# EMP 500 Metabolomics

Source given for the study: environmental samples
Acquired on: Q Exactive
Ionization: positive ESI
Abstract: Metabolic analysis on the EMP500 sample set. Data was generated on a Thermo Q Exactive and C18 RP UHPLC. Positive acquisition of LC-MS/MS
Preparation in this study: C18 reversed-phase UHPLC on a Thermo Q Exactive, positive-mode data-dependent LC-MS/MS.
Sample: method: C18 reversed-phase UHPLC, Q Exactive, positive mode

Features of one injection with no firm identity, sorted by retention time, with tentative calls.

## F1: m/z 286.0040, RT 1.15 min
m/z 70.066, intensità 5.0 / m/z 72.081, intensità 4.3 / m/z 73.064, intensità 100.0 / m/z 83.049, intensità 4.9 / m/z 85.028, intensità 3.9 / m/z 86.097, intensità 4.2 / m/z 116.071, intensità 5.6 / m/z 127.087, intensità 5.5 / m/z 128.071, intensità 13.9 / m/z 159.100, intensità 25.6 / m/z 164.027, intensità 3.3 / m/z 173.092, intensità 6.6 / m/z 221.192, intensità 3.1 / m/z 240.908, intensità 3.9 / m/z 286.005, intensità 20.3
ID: No confident match or formula.

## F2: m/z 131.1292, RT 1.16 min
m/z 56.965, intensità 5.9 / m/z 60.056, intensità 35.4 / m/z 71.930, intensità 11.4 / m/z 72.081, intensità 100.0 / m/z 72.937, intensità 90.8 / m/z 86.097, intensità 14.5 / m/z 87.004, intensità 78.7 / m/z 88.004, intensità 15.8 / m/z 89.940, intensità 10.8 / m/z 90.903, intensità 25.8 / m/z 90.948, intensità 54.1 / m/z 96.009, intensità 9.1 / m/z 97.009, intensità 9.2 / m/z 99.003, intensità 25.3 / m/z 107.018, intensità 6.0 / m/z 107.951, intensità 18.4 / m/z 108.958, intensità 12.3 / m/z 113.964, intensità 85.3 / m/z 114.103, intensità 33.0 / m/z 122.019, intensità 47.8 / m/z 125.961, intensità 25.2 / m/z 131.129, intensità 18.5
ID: Tentatively Agmatine, N=C(N)NCCCCN or a related isomer (C5H14N4, [M+H]+). Much of the strong signal is not assigned to this ion.

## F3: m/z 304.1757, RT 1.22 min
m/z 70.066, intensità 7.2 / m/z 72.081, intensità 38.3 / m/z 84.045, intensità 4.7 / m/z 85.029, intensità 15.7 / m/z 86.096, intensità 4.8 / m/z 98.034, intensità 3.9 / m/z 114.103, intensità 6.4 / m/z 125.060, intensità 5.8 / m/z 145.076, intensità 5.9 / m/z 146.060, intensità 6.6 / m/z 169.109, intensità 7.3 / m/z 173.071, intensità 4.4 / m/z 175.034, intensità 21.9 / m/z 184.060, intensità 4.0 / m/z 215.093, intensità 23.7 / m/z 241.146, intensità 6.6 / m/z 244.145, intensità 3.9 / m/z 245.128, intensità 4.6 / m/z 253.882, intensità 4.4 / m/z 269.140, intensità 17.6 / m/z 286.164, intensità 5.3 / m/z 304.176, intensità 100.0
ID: Tentative composition C14H26NO6+. A better scan would help confirm this.

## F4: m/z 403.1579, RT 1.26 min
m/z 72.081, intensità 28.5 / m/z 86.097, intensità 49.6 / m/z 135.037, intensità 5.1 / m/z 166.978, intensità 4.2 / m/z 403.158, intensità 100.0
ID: Tentative composition C17H24N4NaO6+. This ion alone may not settle the call.
Peak formulas, by exact mass: m/z 72.081 C4H10N+ | m/z 86.097 C5H12N+ | m/z 403.158 precursor

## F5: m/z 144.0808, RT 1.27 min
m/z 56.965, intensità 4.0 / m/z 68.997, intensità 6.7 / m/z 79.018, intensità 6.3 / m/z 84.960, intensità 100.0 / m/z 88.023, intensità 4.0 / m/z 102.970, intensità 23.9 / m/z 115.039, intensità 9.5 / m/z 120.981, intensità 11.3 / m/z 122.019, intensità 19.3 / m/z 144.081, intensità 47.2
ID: Tentative composition C10H10N+. Much of the strong signal is not assigned to this ion.

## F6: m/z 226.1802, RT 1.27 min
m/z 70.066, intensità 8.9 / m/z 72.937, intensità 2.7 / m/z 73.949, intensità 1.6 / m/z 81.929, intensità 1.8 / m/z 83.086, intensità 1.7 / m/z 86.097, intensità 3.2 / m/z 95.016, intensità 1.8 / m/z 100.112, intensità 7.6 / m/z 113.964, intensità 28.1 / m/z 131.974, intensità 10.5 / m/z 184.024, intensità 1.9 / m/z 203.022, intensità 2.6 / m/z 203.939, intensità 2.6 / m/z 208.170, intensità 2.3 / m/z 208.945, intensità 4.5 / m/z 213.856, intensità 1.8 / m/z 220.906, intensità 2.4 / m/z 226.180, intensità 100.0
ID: Tentative composition C13H24NO2+. A better scan would help confirm this.

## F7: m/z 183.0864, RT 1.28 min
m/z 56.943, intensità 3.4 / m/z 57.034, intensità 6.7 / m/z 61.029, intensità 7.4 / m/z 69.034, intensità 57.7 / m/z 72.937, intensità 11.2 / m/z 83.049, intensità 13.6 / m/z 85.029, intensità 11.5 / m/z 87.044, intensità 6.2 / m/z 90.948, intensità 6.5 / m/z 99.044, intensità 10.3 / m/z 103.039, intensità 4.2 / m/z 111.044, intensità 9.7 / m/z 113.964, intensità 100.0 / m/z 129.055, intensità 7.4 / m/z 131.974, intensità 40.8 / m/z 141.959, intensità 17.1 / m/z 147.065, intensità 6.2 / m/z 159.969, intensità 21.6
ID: The ion is C6H15O6+. Much of the strong signal is not assigned to this ion.

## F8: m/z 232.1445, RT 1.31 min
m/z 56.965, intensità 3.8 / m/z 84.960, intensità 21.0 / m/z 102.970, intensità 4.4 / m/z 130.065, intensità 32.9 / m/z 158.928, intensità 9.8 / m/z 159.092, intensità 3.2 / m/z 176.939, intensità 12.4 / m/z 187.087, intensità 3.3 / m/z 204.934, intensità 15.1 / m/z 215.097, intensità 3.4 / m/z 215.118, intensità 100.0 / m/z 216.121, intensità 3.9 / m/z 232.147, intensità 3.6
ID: Tentative composition C13H18N3O+.
Peak formulas, by exact mass: m/z 130.065 C9H8N+ (C4H10N2O lost) | m/z 215.118 C13H15N2O+ (NH3 lost) | m/z 232.147 precursor
